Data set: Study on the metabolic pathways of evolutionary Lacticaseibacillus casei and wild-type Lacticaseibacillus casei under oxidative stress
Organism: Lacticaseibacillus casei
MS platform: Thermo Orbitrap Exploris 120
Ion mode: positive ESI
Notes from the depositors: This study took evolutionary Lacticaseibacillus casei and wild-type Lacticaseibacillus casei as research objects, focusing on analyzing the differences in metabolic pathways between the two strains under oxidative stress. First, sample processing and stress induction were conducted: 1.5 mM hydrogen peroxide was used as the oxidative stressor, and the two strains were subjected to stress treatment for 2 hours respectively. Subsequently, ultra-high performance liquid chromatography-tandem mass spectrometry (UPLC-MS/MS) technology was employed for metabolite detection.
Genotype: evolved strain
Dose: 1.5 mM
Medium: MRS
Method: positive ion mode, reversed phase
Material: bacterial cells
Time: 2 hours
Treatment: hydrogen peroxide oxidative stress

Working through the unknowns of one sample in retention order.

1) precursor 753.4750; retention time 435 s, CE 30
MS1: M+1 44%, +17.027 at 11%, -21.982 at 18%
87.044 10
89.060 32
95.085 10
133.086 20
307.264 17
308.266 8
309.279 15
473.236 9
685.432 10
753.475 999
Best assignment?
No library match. Formula: undetermined. Fragments with one fitting formula: 133.086 C6H13O3+, 95.085 C7H11+, 89.060 C4H9O2+, 87.044 C4H7O2+. Possible markers: 133.086 (polyethylene glycol unit), 89.060 (polyethylene glycol unit).

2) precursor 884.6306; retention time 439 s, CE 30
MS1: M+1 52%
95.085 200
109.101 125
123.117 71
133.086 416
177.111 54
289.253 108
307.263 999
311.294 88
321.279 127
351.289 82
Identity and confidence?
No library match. Formula: undetermined. Fragments with one fitting formula: 133.086 C6H13O3+, 123.117 C9H15+, 109.101 C8H13+, 95.085 C7H11+. Possible markers: 133.086 (polyethylene glycol unit).

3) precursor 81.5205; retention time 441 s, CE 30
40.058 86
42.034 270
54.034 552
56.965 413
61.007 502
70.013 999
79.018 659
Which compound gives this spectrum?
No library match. Formula: undetermined.

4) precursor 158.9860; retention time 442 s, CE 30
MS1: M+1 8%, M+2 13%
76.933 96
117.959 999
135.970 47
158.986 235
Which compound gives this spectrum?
Reads as inorganic or metal-containing ion. Confidence 0.80.

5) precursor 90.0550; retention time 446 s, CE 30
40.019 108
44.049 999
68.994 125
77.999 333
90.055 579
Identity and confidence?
Likely formula C3H7NO2 ([M+H]+, ion C3H8NO2+). This scan alone may not settle the call. Confidence 0.71. The spectrum may be mixed.
Possible structures for C3H7NO2 [M+H]+ (probability): Alanine, CC(N)C(=O)O: 0.25; other: 0.75

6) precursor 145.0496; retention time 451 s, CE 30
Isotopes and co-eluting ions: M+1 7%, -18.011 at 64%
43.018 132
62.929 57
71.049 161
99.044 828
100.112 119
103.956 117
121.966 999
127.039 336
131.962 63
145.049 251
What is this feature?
Peaks explained: 127.039 C6H7O3+, 99.044 C5H7O2+, 71.049 C4H7O+. The ion is C6H9O4+. Confidence 0.99.

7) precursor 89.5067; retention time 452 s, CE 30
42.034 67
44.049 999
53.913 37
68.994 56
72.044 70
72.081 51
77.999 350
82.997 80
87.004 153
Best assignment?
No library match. Formula: undetermined.

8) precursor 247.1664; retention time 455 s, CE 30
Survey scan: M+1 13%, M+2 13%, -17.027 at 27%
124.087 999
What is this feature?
The ion is C12H19N6+. Confidence 0.98.

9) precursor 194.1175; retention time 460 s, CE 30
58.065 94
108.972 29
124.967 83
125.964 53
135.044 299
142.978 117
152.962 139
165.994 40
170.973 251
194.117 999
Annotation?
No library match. Formula: undetermined. Precursor loses C3H9N to 135.044. Fragments with one fitting formula: 58.065 C3H8N+. The spectrum may be mixed.

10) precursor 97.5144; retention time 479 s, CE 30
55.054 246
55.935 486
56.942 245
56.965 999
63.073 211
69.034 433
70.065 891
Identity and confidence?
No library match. Formula: undetermined. The spectrum may be mixed.
